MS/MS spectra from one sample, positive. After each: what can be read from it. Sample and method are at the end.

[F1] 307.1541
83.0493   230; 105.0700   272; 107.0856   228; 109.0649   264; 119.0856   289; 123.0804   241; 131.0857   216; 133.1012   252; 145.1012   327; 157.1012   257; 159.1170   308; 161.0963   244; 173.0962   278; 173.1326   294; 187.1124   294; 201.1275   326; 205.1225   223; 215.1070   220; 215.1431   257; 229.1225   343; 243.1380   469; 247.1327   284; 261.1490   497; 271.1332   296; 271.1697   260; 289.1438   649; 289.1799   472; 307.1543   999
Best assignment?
C17H23O5+; most likely C17H22O5 as [M+H]+. No structure assigned. Confidence 0.79. Observed at 375 s.
Peaks: 83.0493 C5H7O+; 105.0700 C8H9+; 107.0856 C8H11+; 109.0649 C7H9O+ (C10H14O4 lost); 119.0856 C9H11+ (C8H12O5 lost); 123.0804 C8H11O+ (C9H12O4 lost); 131.0857 C10H11+ (C7H12O5 lost); 157.1012 C12H13+ (C5H10O5 lost); 159.1170 C12H15+ (C5H8O5 lost); 161.0963 C11H13O+ (C6H10O4 lost); 173.0962 C12H13O+ (C5H10O4 lost); 173.1326 C13H17+ (C4H6O5 lost); 187.1124 C13H15O+ (C4H8O4 lost); 201.1275 C14H17O+ (C3H6O4 lost); 205.1225 C13H17O2+ (C4H6O3 lost); 215.1070 C14H15O2+ (C3H8O3 lost); 215.1431 C15H19O+ (C2H4O4 lost); 229.1225 C15H17O2+ (C2H6O3 lost); 243.1380 C16H19O2+ (CH2O2 + H2O lost); 247.1327 C15H19O3+ (C2H4O2 lost); 261.1490 C16H21O3+ (CH2O2 lost); 271.1332 C17H19O3+ (2 H2O lost); 289.1438 C17H21O4+ (H2O lost); 307.1543 C17H23O5+ precursor

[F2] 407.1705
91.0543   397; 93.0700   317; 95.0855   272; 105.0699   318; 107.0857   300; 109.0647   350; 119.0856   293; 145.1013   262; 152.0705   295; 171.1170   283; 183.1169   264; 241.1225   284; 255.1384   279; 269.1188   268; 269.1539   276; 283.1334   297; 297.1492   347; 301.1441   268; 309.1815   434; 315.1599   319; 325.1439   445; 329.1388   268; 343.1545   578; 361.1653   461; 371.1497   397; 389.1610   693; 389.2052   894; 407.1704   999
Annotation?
C21H27O8+; most likely C21H26O8 as [M+H]+. No structure assigned. Confidence 0.84. Observed at 343 s.
Peaks: 91.0543 C7H7+; 93.0700 C7H9+; 95.0855 C7H11+; 105.0699 C8H9+; 107.0857 C8H11+; 109.0647 C7H9O+; 119.0856 C9H11+; 171.1170 C13H15+; 183.1169 C14H15+; 241.1225 C16H17O2+ (C5H10O6 lost); 255.1384 C17H19O2+ (C4H8O6 lost); 269.1539 C18H21O2+ (C3H6O6 lost); 283.1334 C18H19O3+ (C3H8O5 lost); 297.1492 C19H21O3+ (C2H6O5 lost); 301.1441 C18H21O4+ (C3H6O4 lost); 315.1599 C19H23O4+ (C2H4O4 lost); 325.1439 C20H21O4+ (CH6O4 lost); 329.1388 C19H21O5+ (C2H6O3 lost); 343.1545 C20H23O5+ (CH2O2 + H2O lost); 361.1653 C20H25O6+ (CH2O2 lost); 371.1497 C21H23O6+ (2 H2O lost); 389.1610 C21H25O7+ (H2O lost); 407.1704 C21H27O8+ precursor

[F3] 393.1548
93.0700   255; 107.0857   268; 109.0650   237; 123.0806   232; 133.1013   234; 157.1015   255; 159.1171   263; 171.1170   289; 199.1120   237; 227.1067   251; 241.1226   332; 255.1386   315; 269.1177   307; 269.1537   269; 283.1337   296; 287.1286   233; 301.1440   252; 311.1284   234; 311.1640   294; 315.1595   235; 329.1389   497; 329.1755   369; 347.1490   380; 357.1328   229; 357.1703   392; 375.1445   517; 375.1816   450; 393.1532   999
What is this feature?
C20H25O8+; most likely C20H24O8 as [M+H]+. No structure assigned. Confidence 0.88. Observed at 347 s.
Peaks: 93.0700 C7H9+; 107.0857 C8H11+; 109.0650 C7H9O+; 123.0806 C8H11O+; 157.1015 C12H13+; 159.1171 C12H15+; 171.1170 C13H15+; 199.1120 C14H15O+ (C6H10O7 lost); 227.1067 C15H15O2+ (C5H10O6 lost); 241.1226 C16H17O2+ (C4H8O6 lost); 255.1386 C17H19O2+ (C3H6O6 lost); 269.1177 C17H17O3+ (C3H8O5 lost); 269.1537 C18H21O2+ (C2H4O6 lost); 283.1337 C18H19O3+ (C2H6O5 lost); 287.1286 C17H19O4+ (C3H6O4 lost); 301.1440 C18H21O4+ (C2H4O4 lost); 311.1284 C19H19O4+ (CH6O4 lost); 315.1595 C19H23O4+ (CH2O4 lost); 329.1389 C19H21O5+ (CH2O2 + H2O lost); 347.1490 C19H23O6+ (CH2O2 lost); 357.1328 C20H21O6+ (2 H2O lost); 375.1445 C20H23O7+ (H2O lost); 393.1532 C20H25O8+ precursor

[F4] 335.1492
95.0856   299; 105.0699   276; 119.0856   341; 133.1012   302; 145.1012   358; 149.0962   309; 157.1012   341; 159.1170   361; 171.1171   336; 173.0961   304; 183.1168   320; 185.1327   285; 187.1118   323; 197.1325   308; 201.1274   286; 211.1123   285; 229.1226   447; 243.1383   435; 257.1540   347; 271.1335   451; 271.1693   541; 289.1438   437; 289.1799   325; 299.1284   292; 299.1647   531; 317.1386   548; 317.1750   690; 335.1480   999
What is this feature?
Ion formula C18H23O6+; adduct and structure open. Confidence 0.99. Observed at 380 s.
Peaks: 95.0856 C7H11+; 105.0699 C8H9+; 119.0856 C9H11+; 149.0962 C10H13O+ (C8H10O5 lost); 157.1012 C12H13+ (C6H10O6 lost); 159.1170 C12H15+ (C6H8O6 lost); 171.1171 C13H15+ (C5H8O6 lost); 173.0961 C12H13O+ (C6H10O5 lost); 183.1168 C14H15+ (C4H8O6 lost); 185.1327 C14H17+ (C4H6O6 lost); 187.1118 C13H15O+ (C5H8O5 lost); 197.1325 C15H17+ (C3H6O6 lost); 201.1274 C14H17O+ (C4H6O5 lost); 211.1123 C15H15O+ (C3H8O5 lost); 229.1226 C15H17O2+ (C3H6O4 lost); 243.1383 C16H19O2+ (C2H4O4 lost); 257.1540 C17H21O2+ (CH2O4 lost); 271.1335 C17H19O3+ (CH2O2 + H2O lost); 289.1438 C17H21O4+ (CH2O2 lost); 299.1284 C18H19O4+ (2 H2O lost); 317.1386 C18H21O5+ (H2O lost); 335.1480 C18H23O6+ precursor

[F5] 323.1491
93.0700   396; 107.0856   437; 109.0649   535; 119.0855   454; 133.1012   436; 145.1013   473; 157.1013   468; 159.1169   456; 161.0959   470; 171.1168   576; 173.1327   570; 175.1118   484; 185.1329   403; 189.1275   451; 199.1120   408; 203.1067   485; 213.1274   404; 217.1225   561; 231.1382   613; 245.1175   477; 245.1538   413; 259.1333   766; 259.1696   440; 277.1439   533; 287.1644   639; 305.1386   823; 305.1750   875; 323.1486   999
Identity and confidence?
C17H23O6+; most likely C17H22O6 as [M+H]+. No structure assigned. Confidence 0.89. Observed at 379 s.
Peaks: 93.0700 C7H9+; 107.0856 C8H11+; 109.0649 C7H9O+; 119.0855 C9H11+; 157.1013 C12H13+ (C5H10O6 lost); 159.1169 C12H15+ (C5H8O6 lost); 161.0959 C11H13O+ (C6H10O5 lost); 171.1168 C13H15+ (C4H8O6 lost); 173.1327 C13H17+ (C4H6O6 lost); 175.1118 C12H15O+ (C5H8O5 lost); 185.1329 C14H17+ (C3H6O6 lost); 189.1275 C13H17O+ (C4H6O5 lost); 199.1120 C14H15O+ (C3H8O5 lost); 203.1067 C13H15O2+ (C4H8O4 lost); 213.1274 C15H17O+ (C2H6O5 lost); 217.1225 C14H17O2+ (C3H6O4 lost); 231.1382 C15H19O2+ (C2H4O4 lost); 245.1175 C15H17O3+ (C2H6O3 lost); 245.1538 C16H21O2+ (CH2O4 lost); 259.1333 C16H19O3+ (CH2O2 + H2O lost); 277.1439 C16H21O4+ (CH2O2 lost); 305.1386 C17H21O5+ (H2O lost); 323.1486 C17H23O6+ precursor

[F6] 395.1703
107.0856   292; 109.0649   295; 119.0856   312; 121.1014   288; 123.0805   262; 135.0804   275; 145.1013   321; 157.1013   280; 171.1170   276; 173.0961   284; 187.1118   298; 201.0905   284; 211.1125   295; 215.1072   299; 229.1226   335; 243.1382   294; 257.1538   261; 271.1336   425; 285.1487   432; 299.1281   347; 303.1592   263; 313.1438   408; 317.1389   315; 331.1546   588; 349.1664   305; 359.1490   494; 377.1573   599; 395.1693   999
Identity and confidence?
C20H27O8+; most likely C20H26O8 as [M+H]+. No structure assigned. Confidence 0.96. Observed at 365 s.
Peaks: 107.0856 C8H11+; 109.0649 C7H9O+; 119.0856 C9H11+; 123.0805 C8H11O+; 135.0804 C9H11O+; 157.1013 C12H13+; 171.1170 C13H15+; 173.0961 C12H13O+; 187.1118 C13H15O+; 201.0905 C13H13O2+ (C7H14O6 lost); 211.1125 C15H15O+ (C5H12O7 lost); 215.1072 C14H15O2+ (C6H12O6 lost); 229.1226 C15H17O2+ (C5H10O6 lost); 243.1382 C16H19O2+ (C4H8O6 lost); 257.1538 C17H21O2+ (C3H6O6 lost); 271.1336 C17H19O3+ (C3H8O5 lost); 285.1487 C18H21O3+ (C2H6O5 lost); 299.1281 C18H19O4+ (C2H8O4 lost); 303.1592 C18H23O4+ (C2H4O4 lost); 313.1438 C19H21O4+ (CH6O4 lost); 317.1389 C18H21O5+ (C2H6O3 lost); 331.1546 C19H23O5+ (CH2O2 + H2O lost); 359.1490 C20H23O6+ (2 H2O lost); 395.1693 C20H27O8+ precursor

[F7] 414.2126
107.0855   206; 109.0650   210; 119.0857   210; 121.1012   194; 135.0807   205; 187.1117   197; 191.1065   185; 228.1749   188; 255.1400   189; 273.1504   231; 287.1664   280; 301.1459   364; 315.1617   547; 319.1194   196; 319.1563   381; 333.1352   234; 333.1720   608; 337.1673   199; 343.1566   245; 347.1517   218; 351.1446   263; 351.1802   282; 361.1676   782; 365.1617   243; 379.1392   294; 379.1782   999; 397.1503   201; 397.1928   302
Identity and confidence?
Ion formula C20H32NO8+; adduct and structure open. This scan alone may not settle the call. Observed at 375 s.

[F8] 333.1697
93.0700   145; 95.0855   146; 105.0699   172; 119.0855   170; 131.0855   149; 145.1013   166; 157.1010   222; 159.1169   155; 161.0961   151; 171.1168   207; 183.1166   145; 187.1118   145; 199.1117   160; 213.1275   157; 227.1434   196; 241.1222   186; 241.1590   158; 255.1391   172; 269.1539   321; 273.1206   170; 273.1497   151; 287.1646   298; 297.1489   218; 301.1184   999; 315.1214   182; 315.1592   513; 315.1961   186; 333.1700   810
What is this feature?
Ion formula C19H25O5+; adduct and structure open. Confidence 1.00. Observed at 386 s.
Peaks: 93.0700 C7H9+; 95.0855 C7H11+; 105.0699 C8H9+; 119.0855 C9H11+; 131.0855 C10H11+; 157.1010 C12H13+ (C7H12O5 lost); 159.1169 C12H15+ (C7H10O5 lost); 161.0961 C11H13O+ (C8H12O4 lost); 171.1168 C13H15+ (C6H10O5 lost); 183.1166 C14H15+ (C5H10O5 lost); 187.1118 C13H15O+ (C6H10O4 lost); 199.1117 C14H15O+ (C5H10O4 lost); 213.1275 C15H17O+ (C4H8O4 lost); 227.1434 C16H19O+ (C3H6O4 lost); 241.1222 C16H17O2+ (C3H8O3 lost); 241.1590 C17H21O+ (C2H4O4 lost); 255.1391 C17H19O2+ (C2H6O3 lost); 269.1539 C18H21O2+ (CH2O2 + H2O lost); 273.1497 C17H21O3+ (C2H4O2 lost); 287.1646 C18H23O3+ (CH2O2 lost); 297.1489 C19H21O3+ (2 H2O lost); 315.1592 C19H23O4+ (H2O lost); 333.1700 C19H25O5+ precursor

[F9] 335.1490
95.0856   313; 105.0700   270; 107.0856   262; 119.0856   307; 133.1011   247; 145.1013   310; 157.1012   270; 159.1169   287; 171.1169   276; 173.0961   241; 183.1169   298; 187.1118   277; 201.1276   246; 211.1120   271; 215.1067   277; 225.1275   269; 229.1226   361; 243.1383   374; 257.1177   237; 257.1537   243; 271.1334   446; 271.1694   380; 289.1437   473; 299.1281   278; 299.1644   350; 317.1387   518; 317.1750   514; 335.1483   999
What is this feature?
C18H23O6+; most likely C18H22O6 as [M+H]+. No structure assigned. Confidence 0.74. Observed at 372 s.
Peaks: 95.0856 C7H11+; 105.0700 C8H9+; 107.0856 C8H11+; 119.0856 C9H11+; 157.1012 C12H13+ (C6H10O6 lost); 159.1169 C12H15+ (C6H8O6 lost); 171.1169 C13H15+ (C5H8O6 lost); 173.0961 C12H13O+ (C6H10O5 lost); 183.1169 C14H15+ (C4H8O6 lost); 187.1118 C13H15O+ (C5H8O5 lost); 201.1276 C14H17O+ (C4H6O5 lost); 211.1120 C15H15O+ (C3H8O5 lost); 215.1067 C14H15O2+ (C4H8O4 lost); 225.1275 C16H17O+ (C2H6O5 lost); 229.1226 C15H17O2+ (C3H6O4 lost); 243.1383 C16H19O2+ (C2H4O4 lost); 257.1177 C16H17O3+ (C2H6O3 lost); 257.1537 C17H21O2+ (CH2O4 lost); 271.1334 C17H19O3+ (CH2O2 + H2O lost); 289.1437 C17H21O4+ (CH2O2 lost); 299.1281 C18H19O4+ (2 H2O lost); 317.1387 C18H21O5+ (H2O lost); 335.1483 C18H23O6+ precursor

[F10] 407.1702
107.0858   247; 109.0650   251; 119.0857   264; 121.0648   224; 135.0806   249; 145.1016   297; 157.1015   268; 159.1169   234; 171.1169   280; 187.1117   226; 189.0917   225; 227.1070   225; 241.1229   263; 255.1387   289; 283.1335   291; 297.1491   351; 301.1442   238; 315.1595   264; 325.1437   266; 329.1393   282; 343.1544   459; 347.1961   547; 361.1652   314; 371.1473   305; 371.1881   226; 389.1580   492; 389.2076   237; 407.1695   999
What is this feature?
C21H27O8+; most likely C21H26O8 as [M+H]+. No structure assigned. Class: Prenol lipids. Confidence 0.83. Observed at 348 s.
Peaks: 107.0858 C8H11+; 109.0650 C7H9O+; 119.0857 C9H11+; 121.0648 C8H9O+; 135.0806 C9H11O+; 157.1015 C12H13+; 159.1169 C12H15+; 171.1169 C13H15+; 187.1117 C13H15O+; 189.0917 C12H13O2+; 227.1070 C15H15O2+ (C6H12O6 lost); 241.1229 C16H17O2+ (C5H10O6 lost); 255.1387 C17H19O2+ (C4H8O6 lost); 283.1335 C18H19O3+ (C3H8O5 lost); 297.1491 C19H21O3+ (C2H6O5 lost); 301.1442 C18H21O4+ (C3H6O4 lost); 315.1595 C19H23O4+ (C2H4O4 lost); 325.1437 C20H21O4+ (CH6O4 lost); 329.1393 C19H21O5+ (C2H6O3 lost); 343.1544 C20H23O5+ (CH2O2 + H2O lost); 361.1652 C20H25O6+ (CH2O2 lost); 407.1695 C21H27O8+ precursor

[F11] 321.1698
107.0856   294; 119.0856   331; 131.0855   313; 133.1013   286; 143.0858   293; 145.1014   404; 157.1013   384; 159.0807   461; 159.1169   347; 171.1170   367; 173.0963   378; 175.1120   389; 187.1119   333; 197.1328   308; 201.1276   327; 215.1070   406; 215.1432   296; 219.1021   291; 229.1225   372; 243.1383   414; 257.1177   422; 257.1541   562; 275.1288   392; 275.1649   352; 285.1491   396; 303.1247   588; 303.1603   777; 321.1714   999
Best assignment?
C18H25O5+; most likely C18H24O5 as [M+H]+. No structure assigned. Confidence 0.88. Observed at 341 s.
Peaks: 107.0856 C8H11+; 119.0856 C9H11+; 131.0855 C10H11+ (C8H14O5 lost); 143.0858 C11H11+ (C7H14O5 lost); 157.1013 C12H13+ (C6H12O5 lost); 159.0807 C11H11O+ (C7H14O4 lost); 159.1169 C12H15+ (C6H10O5 lost); 171.1170 C13H15+ (C5H10O5 lost); 173.0963 C12H13O+ (C6H12O4 lost); 175.1120 C12H15O+ (C6H10O4 lost); 187.1119 C13H15O+ (C5H10O4 lost); 197.1328 C15H17+ (C3H8O5 lost); 201.1276 C14H17O+ (C4H8O4 lost); 215.1070 C14H15O2+ (C4H10O3 lost); 215.1432 C15H19O+ (C3H6O4 lost); 219.1021 C13H15O3+ (C5H10O2 lost); 229.1225 C15H17O2+ (C3H8O3 lost); 243.1383 C16H19O2+ (C2H6O3 lost); 257.1177 C16H17O3+ (C2H8O2 lost); 257.1541 C17H21O2+ (CH2O2 + H2O lost); 275.1288 C16H19O4+ (C2H6O lost); 275.1649 C17H23O3+ (CH2O2 lost); 285.1491 C18H21O3+ (2 H2O lost); 303.1603 C18H23O4+ (H2O lost); 321.1714 C18H25O5+ precursor

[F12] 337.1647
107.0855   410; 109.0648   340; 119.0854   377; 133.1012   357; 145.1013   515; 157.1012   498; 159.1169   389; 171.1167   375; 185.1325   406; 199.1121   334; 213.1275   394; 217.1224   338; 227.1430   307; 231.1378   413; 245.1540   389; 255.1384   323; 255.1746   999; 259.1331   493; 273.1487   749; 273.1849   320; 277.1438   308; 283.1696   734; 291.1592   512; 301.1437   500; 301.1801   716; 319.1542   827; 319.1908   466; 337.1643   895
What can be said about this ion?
Ion formula C18H25O6+; adduct and structure open. Confidence 0.98. Observed at 388 s.
Peaks: 107.0855 C8H11+; 109.0648 C7H9O+; 119.0854 C9H11+; 157.1012 C12H13+ (C6H12O6 lost); 159.1169 C12H15+ (C6H10O6 lost); 171.1167 C13H15+ (C5H10O6 lost); 185.1325 C14H17+ (C4H8O6 lost); 199.1121 C14H15O+ (C4H10O5 lost); 213.1275 C15H17O+ (C3H8O5 lost); 217.1224 C14H17O2+ (C4H8O4 lost); 227.1430 C16H19O+ (C2H6O5 lost); 231.1378 C15H19O2+ (C3H6O4 lost); 245.1540 C16H21O2+ (C2H4O4 lost); 255.1384 C17H19O2+ (CH6O4 lost); 259.1331 C16H19O3+ (C2H6O3 lost); 273.1487 C17H21O3+ (CH2O2 + H2O lost); 277.1438 C16H21O4+ (C2H4O2 lost); 291.1592 C17H23O4+ (CH2O2 lost); 301.1437 C18H21O4+ (2 H2O lost); 319.1542 C18H23O5+ (H2O lost); 337.1643 C18H25O6+ precursor

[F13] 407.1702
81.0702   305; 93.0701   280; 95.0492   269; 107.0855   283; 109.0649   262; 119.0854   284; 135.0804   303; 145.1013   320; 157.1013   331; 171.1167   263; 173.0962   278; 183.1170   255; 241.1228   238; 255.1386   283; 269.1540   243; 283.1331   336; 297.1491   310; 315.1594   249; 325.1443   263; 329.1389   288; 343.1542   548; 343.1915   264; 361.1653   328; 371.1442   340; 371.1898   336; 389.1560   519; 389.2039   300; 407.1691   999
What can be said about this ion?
C21H27O8+; most likely C21H26O8 as [M+H]+. No structure assigned. This scan alone may not settle the call. Confidence 0.78. Observed at 368 s.
Peaks: 81.0702 C6H9+; 93.0701 C7H9+; 95.0492 C6H7O+; 107.0855 C8H11+; 109.0649 C7H9O+; 119.0854 C9H11+; 135.0804 C9H11O+; 157.1013 C12H13+; 171.1167 C13H15+; 173.0962 C12H13O+; 183.1170 C14H15+; 241.1228 C16H17O2+ (C5H10O6 lost); 255.1386 C17H19O2+ (C4H8O6 lost); 269.1540 C18H21O2+ (C3H6O6 lost); 283.1331 C18H19O3+ (C3H8O5 lost); 297.1491 C19H21O3+ (C2H6O5 lost); 315.1594 C19H23O4+ (C2H4O4 lost); 325.1443 C20H21O4+ (CH6O4 lost); 329.1389 C19H21O5+ (C2H6O3 lost); 343.1542 C20H23O5+ (CH2O2 + H2O lost); 361.1653 C20H25O6+ (CH2O2 lost); 407.1691 C21H27O8+ precursor

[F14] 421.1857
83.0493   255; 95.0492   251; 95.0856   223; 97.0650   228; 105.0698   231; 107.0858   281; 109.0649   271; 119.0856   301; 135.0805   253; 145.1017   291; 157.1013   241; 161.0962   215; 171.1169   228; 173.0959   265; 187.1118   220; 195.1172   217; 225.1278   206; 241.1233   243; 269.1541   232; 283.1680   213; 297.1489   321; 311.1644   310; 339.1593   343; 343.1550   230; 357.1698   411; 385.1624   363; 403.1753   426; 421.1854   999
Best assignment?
C22H29O8+; most likely C22H28O8 as [M+H]+. No structure assigned. Confidence 0.88. Observed at 360 s.
Peaks: 83.0493 C5H7O+; 95.0492 C6H7O+; 95.0856 C7H11+; 97.0650 C6H9O+; 105.0698 C8H9+; 107.0858 C8H11+; 109.0649 C7H9O+; 119.0856 C9H11+; 135.0805 C9H11O+; 157.1013 C12H13+; 161.0962 C11H13O+; 171.1169 C13H15+; 173.0959 C12H13O+; 187.1118 C13H15O+; 195.1172 C15H15+; 225.1278 C16H17O+ (C6H12O7 lost); 241.1233 C16H17O2+ (C6H12O6 lost); 269.1541 C18H21O2+ (C4H8O6 lost); 297.1489 C19H21O3+ (C3H8O5 lost); 311.1644 C20H23O3+ (C2H6O5 lost); 339.1593 C21H23O4+ (CH6O4 lost); 343.1550 C20H23O5+ (C2H6O3 lost); 357.1698 C21H25O5+ (CH2O2 + H2O lost); 403.1753 C22H27O7+ (H2O lost); 421.1854 C22H29O8+ precursor

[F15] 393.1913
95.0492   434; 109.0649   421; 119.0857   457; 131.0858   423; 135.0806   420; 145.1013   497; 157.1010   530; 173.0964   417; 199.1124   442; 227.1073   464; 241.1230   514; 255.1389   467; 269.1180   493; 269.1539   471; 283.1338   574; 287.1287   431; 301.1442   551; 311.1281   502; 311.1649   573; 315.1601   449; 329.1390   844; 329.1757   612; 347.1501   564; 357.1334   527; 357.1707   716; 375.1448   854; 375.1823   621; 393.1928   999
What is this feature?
C21H29O7+; most likely C21H28O7 as [M+H]+. No structure assigned. Confidence 0.86. Observed at 346 s.
Peaks: 95.0492 C6H7O+; 109.0649 C7H9O+; 119.0857 C9H11+; 131.0858 C10H11+; 135.0806 C9H11O+; 157.1010 C12H13+; 173.0964 C12H13O+; 199.1124 C14H15O+ (C7H14O6 lost); 227.1073 C15H15O2+ (C6H14O5 lost); 241.1230 C16H17O2+ (C5H12O5 lost); 255.1389 C17H19O2+ (C4H10O5 lost); 269.1539 C18H21O2+ (C3H8O5 lost); 283.1338 C18H19O3+ (C3H10O4 lost); 287.1287 C17H19O4+ (C4H10O3 lost); 301.1442 C18H21O4+ (C3H8O3 lost); 311.1281 C19H19O4+ (C2H10O3 lost); 311.1649 C20H23O3+ (CH6O4 lost); 315.1601 C19H23O4+ (C2H6O3 lost); 329.1390 C19H21O5+ (C2H8O2 lost); 329.1757 C20H25O4+ (CH2O2 + H2O lost); 347.1501 C19H23O6+ (C2H6O lost); 357.1707 C21H25O5+ (2 H2O lost); 393.1928 C21H29O7+ precursor

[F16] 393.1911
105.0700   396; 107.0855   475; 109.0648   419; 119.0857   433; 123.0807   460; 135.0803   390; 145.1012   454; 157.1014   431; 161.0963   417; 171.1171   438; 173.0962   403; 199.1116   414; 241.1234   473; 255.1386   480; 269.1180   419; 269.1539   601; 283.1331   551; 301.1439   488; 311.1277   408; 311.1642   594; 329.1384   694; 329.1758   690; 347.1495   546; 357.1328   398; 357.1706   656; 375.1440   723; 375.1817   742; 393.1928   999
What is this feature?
C21H29O7+; most likely C21H28O7 as [M+H]+. No structure assigned. Confidence 0.86. Observed at 355 s.
Peaks: 105.0700 C8H9+; 107.0855 C8H11+; 109.0648 C7H9O+; 119.0857 C9H11+; 123.0807 C8H11O+; 135.0803 C9H11O+; 157.1014 C12H13+; 161.0963 C11H13O+; 171.1171 C13H15+; 173.0962 C12H13O+; 199.1116 C14H15O+ (C7H14O6 lost); 241.1234 C16H17O2+ (C5H12O5 lost); 255.1386 C17H19O2+ (C4H10O5 lost); 269.1539 C18H21O2+ (C3H8O5 lost); 283.1331 C18H19O3+ (C3H10O4 lost); 301.1439 C18H21O4+ (C3H8O3 lost); 311.1277 C19H19O4+ (C2H10O3 lost); 311.1642 C20H23O3+ (CH6O4 lost); 329.1384 C19H21O5+ (C2H8O2 lost); 329.1758 C20H25O4+ (CH2O2 + H2O lost); 347.1495 C19H23O6+ (C2H6O lost); 357.1706 C21H25O5+ (2 H2O lost); 375.1817 C21H27O6+ (H2O lost); 393.1928 C21H29O7+ precursor

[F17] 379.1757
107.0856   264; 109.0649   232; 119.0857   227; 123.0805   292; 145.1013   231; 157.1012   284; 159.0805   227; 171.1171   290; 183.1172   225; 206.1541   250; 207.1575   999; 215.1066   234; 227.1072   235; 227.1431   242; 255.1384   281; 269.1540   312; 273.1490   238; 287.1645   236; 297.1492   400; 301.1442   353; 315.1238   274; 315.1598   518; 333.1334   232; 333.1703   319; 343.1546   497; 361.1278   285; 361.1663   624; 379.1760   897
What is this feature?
C20H27O7+; most likely C20H26O7 as [M+H]+. No structure assigned. Confidence 0.92. Observed at 343 s.
Peaks: 107.0856 C8H11+; 109.0649 C7H9O+; 119.0857 C9H11+; 123.0805 C8H11O+; 157.1012 C12H13+; 159.0805 C11H11O+; 171.1171 C13H15+; 183.1172 C14H15+ (C6H12O7 lost); 215.1066 C14H15O2+ (C6H12O5 lost); 227.1072 C15H15O2+ (C5H12O5 lost); 227.1431 C16H19O+ (C4H8O6 lost); 255.1384 C17H19O2+ (C3H8O5 lost); 269.1540 C18H21O2+ (C2H6O5 lost); 273.1490 C17H21O3+ (C3H6O4 lost); 287.1645 C18H23O3+ (C2H4O4 lost); 297.1492 C19H21O3+ (CH6O4 lost); 301.1442 C18H21O4+ (C2H6O3 lost); 315.1238 C18H19O5+ (C2H8O2 lost); 315.1598 C19H23O4+ (CH2O2 + H2O lost); 333.1334 C18H21O6+ (C2H6O lost); 333.1703 C19H25O5+ (CH2O2 lost); 343.1546 C20H23O5+ (2 H2O lost); 361.1663 C20H25O6+ (H2O lost); 379.1760 C20H27O7+ precursor

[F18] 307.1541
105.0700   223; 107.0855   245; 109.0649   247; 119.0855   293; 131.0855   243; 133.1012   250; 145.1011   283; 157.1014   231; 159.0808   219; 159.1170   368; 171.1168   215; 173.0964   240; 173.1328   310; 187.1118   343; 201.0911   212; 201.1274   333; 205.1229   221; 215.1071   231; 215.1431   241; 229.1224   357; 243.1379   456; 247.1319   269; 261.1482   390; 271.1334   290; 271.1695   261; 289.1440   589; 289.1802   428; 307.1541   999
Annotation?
C17H23O5+; most likely C17H22O5 as [M+H]+. No structure assigned. Confidence 0.78. Observed at 368 s.
Peaks: 105.0700 C8H9+; 107.0855 C8H11+; 109.0649 C7H9O+ (C10H14O4 lost); 119.0855 C9H11+ (C8H12O5 lost); 131.0855 C10H11+ (C7H12O5 lost); 157.1014 C12H13+ (C5H10O5 lost); 159.0808 C11H11O+ (C6H12O4 lost); 159.1170 C12H15+ (C5H8O5 lost); 171.1168 C13H15+ (C4H8O5 lost); 173.0964 C12H13O+ (C5H10O4 lost); 173.1328 C13H17+ (C4H6O5 lost); 187.1118 C13H15O+ (C4H8O4 lost); 201.0911 C13H13O2+ (C4H10O3 lost); 201.1274 C14H17O+ (C3H6O4 lost); 205.1229 C13H17O2+ (C4H6O3 lost); 215.1071 C14H15O2+ (C3H8O3 lost); 215.1431 C15H19O+ (C2H4O4 lost); 229.1224 C15H17O2+ (C2H6O3 lost); 243.1379 C16H19O2+ (CH2O2 + H2O lost); 261.1482 C16H21O3+ (CH2O2 lost); 271.1334 C17H19O3+ (2 H2O lost); 289.1440 C17H21O4+ (H2O lost); 307.1541 C17H23O5+ precursor

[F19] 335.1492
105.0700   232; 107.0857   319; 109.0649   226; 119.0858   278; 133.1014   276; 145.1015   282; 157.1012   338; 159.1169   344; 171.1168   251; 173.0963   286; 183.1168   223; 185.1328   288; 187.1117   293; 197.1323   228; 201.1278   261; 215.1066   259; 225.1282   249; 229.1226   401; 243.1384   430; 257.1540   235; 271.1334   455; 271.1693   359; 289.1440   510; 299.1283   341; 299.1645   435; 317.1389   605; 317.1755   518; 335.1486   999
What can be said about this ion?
C18H23O6+; most likely C18H22O6 as [M+H]+. No structure assigned. Confidence 0.74. Observed at 366 s.
Peaks: 105.0700 C8H9+; 107.0857 C8H11+; 109.0649 C7H9O+; 119.0858 C9H11+; 157.1012 C12H13+ (C6H10O6 lost); 159.1169 C12H15+ (C6H8O6 lost); 171.1168 C13H15+ (C5H8O6 lost); 173.0963 C12H13O+ (C6H10O5 lost); 183.1168 C14H15+ (C4H8O6 lost); 185.1328 C14H17+ (C4H6O6 lost); 187.1117 C13H15O+ (C5H8O5 lost); 197.1323 C15H17+ (C3H6O6 lost); 201.1278 C14H17O+ (C4H6O5 lost); 215.1066 C14H15O2+ (C4H8O4 lost); 225.1282 C16H17O+ (C2H6O5 lost); 229.1226 C15H17O2+ (C3H6O4 lost); 243.1384 C16H19O2+ (C2H4O4 lost); 257.1540 C17H21O2+ (CH2O4 lost); 271.1334 C17H19O3+ (CH2O2 + H2O lost); 289.1440 C17H21O4+ (CH2O2 lost); 299.1283 C18H19O4+ (2 H2O lost); 317.1389 C18H21O5+ (H2O lost); 335.1486 C18H23O6+ precursor

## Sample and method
Source given for the study: environmental samples
MS platform: Q Exactive
Method: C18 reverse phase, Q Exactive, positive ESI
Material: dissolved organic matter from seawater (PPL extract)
Extract: solid phase extraction (PPL), methanol
Dataset: Lab ETNP 2017 and 2018
